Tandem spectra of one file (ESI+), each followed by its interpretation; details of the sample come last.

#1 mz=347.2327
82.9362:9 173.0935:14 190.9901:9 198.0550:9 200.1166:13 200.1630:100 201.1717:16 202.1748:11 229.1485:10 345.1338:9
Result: Tentative formulas, best first: C20H31N2O3+ (51% of fragment height). Observed at 4.8 min.

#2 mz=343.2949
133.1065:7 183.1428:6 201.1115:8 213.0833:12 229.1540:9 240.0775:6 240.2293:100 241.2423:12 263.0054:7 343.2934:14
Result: Peaks explained: 240.2293 C15H30NO+, 229.1540 C11H21N2O3+. Best ion formula, uncertain: C19H39N2O3+. Observed at 4.6 min.

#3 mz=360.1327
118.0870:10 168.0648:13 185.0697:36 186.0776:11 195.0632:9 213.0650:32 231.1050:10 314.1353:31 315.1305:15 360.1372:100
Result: Tentatively O=C(NC(Cc1ccccc1)C(=O)O)c1nccc2c1[nH]c1ccccc12 (C21H17N3O3, [M+H]+). Likely class: Carboxylic acids and derivatives. This scan alone may not settle the call. Observed at 5.3 min.
Ranked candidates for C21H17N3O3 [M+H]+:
- O=C(NC(Cc1ccccc1)C(=O)O)c1nccc2c1[nH]c1ccccc12 (0.69)
- O=C(NC(Cc1ccccc1)C(=O)O)c1cc2c(cn1)[nH]c1ccccc12 (0.06)
- other (0.25)

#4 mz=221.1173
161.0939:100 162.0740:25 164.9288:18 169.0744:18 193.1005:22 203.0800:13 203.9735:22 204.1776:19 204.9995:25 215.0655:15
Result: Ion formula C13H17O3+; adduct and structure open. This scan alone may not settle the call. Much of the strong signal is not assigned to this ion. Observed at 6.1 min.

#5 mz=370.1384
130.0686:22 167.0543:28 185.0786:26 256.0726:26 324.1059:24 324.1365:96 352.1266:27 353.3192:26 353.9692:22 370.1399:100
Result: Mass differences fit H2O to 352.1266, CH2O2 to 324.1365. Observed at 4.7 min.

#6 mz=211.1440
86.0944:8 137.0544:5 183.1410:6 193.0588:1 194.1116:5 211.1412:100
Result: Ion formula C11H19N2O2+; adduct and structure open. This scan alone may not settle the call. Observed at 6.3 min.

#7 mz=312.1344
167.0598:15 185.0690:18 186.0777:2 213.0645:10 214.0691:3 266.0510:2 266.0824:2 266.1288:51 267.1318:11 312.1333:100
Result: Peaks explained: 266.1288 C16H16N3O+, 266.0824 C16H12NO3+, 213.0645 C12H9N2O2+, 185.0690 C11H9N2O+, 167.0598 C11H7N2+. Tentatively CC(C)C(NC(=O)c1cc2c(cn1)[nH]c1ccccc12)C(=O)O (C17H17N3O3, [M+H]+). Observed at 5.0 min.
Ranked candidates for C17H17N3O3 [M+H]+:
- CC(C)C(NC(=O)c1cc2c(cn1)[nH]c1ccccc12)C(=O)O (0.55)
- CC(C)C(NC(=O)c1nccc2c1[nH]c1ccccc12)C(=O)O (in silico) (0.05)
- other (0.40)

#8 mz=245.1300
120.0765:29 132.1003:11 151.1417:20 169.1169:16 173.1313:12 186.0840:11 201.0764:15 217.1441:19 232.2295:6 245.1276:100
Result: Best ion formula, uncertain: C14H17N2O2+. This scan alone may not settle the call. Observed at 4.6 min.

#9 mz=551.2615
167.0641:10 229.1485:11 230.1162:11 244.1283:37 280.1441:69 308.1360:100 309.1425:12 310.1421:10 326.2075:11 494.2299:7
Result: Likely formula C28H34N6O6 ([M+H]+, ion C28H35N6O6+). This scan alone may not settle the call. Observed at 4.5 min.

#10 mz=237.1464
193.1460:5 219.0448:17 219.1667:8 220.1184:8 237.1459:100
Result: Best ion formula, uncertain: C12H22NaO3+. This ion alone may not settle the call. Observed at 4.4 min.

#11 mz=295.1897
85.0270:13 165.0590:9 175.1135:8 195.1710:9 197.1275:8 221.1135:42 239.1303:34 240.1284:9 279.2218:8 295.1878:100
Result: Assigned ions: 239.1303 C13H19O4+, 175.1135 C12H15O+, 85.0270 C4H5O2+. Best ion formula, uncertain: C17H27O4+. Observed at 5.1 min.

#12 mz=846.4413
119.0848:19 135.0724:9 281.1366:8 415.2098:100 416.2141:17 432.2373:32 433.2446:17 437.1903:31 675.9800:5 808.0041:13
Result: Best ion formula, uncertain: C48H64NO12+. This ion alone may not settle the call. Observed at 5.2 min.

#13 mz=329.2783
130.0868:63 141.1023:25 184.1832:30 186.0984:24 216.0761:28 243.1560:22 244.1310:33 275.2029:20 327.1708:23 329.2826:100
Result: Best ion formula, uncertain: C18H37N2O3+. This scan alone may not settle the call. Observed at 4.5 min.

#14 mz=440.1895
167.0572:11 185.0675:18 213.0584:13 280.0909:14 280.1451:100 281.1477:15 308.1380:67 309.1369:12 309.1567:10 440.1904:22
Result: Likely formula C22H25N5O5 ([M+H]+, ion C22H26N5O5+). This scan alone may not settle the call. Observed at 4.4 min.
Ranked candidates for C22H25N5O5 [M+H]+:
- CC(C)CC(NC(=O)c1cc2c(cn1)[nH]c1ccccc12)C(=O)NC(CC(N)=O)C(=O)O (in silico) (0.13)
- other (0.87)

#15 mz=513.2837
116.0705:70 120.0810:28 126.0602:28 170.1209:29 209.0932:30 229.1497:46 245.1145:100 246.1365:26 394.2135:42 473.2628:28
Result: Low-mass fragments fit 116.0705 C5H10NO2+. Observed at 4.6 min.

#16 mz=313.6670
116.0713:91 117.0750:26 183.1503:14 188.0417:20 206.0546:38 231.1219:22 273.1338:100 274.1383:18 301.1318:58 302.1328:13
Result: Unknown. Observed at 4.4 min.

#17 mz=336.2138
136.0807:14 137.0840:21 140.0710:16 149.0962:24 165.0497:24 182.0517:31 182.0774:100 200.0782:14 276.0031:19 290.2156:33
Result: Assigned ions: 149.0962 C10H13O+, 140.0710 C7H10NO2+. Best ion formula, uncertain: C19H30NO4+. Much of the strong signal is not assigned to this ion. Observed at 5.0 min.

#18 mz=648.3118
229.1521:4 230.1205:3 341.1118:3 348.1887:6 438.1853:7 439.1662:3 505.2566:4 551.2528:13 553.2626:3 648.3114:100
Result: Likely formula C31H43N7O7 ([M+Na]+, ion C31H43N7NaO7+). This ion alone may not settle the call. Observed at 4.4 min.

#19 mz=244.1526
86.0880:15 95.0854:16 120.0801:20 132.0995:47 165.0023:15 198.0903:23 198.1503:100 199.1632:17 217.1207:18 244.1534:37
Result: Assigned ions: 198.1503 C11H20NO2+, 120.0801 C8H10N+, 95.0854 C7H11+. Best ion formula, uncertain: C12H22NO4+. Observed at 4.5 min.

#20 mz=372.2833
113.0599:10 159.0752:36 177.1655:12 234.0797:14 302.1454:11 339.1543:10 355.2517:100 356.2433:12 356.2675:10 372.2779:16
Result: Best ion formula, uncertain: C19H38N3O4+. This scan alone may not settle the call. Observed at 5.1 min.

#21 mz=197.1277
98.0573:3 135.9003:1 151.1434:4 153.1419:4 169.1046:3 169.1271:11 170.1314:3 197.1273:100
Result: Best ion formula, uncertain: C10H17N2O2+. This scan alone may not settle the call. Observed at 4.7 min.

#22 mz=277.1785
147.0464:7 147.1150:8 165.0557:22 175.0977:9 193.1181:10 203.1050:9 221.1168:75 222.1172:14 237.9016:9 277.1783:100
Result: Fragment formulas: 221.1168 C13H17O3+, 203.1050 C13H15O2+, 165.0557 C9H9O3+, 147.1150 C11H15+. Best ion formula, uncertain: C17H25O3+. Observed at 5.7 min.

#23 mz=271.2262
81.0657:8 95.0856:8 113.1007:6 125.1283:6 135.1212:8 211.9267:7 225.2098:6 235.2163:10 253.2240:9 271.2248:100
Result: Best ion formula, uncertain: C16H31O3+. This scan alone may not settle the call. Observed at 5.9 min.

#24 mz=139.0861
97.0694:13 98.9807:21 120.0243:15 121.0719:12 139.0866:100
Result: Best ion formula, uncertain: C7H11N2O+. Observed at 5.4 min.

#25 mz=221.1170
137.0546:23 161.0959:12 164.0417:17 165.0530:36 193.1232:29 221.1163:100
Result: Assigned ions: 193.1232 C12H17O2+, 165.0530 C9H9O3+. Likely formula C13H16O3 ([M+H]+, ion C13H17O3+). Observed at 5.7 min.
Ranked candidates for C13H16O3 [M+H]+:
- 6-[(1E,5E)-hepta-1,5-dienyl]-4-methoxypyran-2-one, CC=CCCC=Cc1cc(OC)cc(=O)o1 (0.04)
- COc1cc(C=O)cc(O)c1CC=C(C)C (in silico) (0.04)
- COC(=O)c1ccc(O)c(CC=C(C)C)c1 (0.03)
- other (0.89)

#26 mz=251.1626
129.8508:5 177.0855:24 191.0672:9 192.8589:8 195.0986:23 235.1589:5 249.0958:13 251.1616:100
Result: Best ion formula, uncertain: C15H23O3+. This scan alone may not settle the call. Observed at 5.3 min.

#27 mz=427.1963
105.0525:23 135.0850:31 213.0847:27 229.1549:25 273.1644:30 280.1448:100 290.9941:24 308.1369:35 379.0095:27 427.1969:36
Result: Likely formula C22H26N4O5 ([M+H]+, ion C22H27N4O5+). This scan alone may not settle the call. Observed at 4.8 min.
Ranked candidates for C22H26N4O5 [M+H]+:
- CC(C)CC(NC(=O)c1cc2c(cn1)[nH]c1ccccc12)C(=O)NC(C(=O)O)C(C)O (0.05)
- CCC(C)C(NC(=O)c1cc2c(cn1)[nH]c1ccccc12)C(=O)NC(C(=O)O)C(C)O (0.05)
- other (0.90)

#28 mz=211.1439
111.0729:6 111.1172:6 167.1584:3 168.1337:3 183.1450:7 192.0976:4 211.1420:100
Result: Ion formula C11H19N2O2+; adduct and structure open. This scan alone may not settle the call. Observed at 5.0 min.

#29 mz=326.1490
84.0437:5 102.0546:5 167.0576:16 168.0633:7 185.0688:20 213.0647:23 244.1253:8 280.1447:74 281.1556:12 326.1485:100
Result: Fragment formulas: 280.1447 C17H18N3O+, 213.0647 C12H9N2O2+, 185.0688 C11H9N2O+, 84.0437 C4H6NO+. Likely formula C18H19N3O3 ([M+H]+, ion C18H20N3O3+). Observed at 5.3 min.

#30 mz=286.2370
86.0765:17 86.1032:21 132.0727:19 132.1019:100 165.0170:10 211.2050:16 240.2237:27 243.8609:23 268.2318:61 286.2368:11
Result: Main product ions: 211.2050 C14H27O+, 132.1019 C6H14NO2+. Best ion formula, uncertain: C16H32NO3+. Much of the strong signal is not assigned to this ion. Observed at 5.7 min.

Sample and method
Organism or sample type: Staphylococcus epidermidis
Mass spectrometer: maXis
This injection: material: bacterial culture supernatant extract; medium: Tryptic Soy Broth; extract: methanol; setting: healthy human skin isolate
Study: Staphylococcus healthy skin isolates
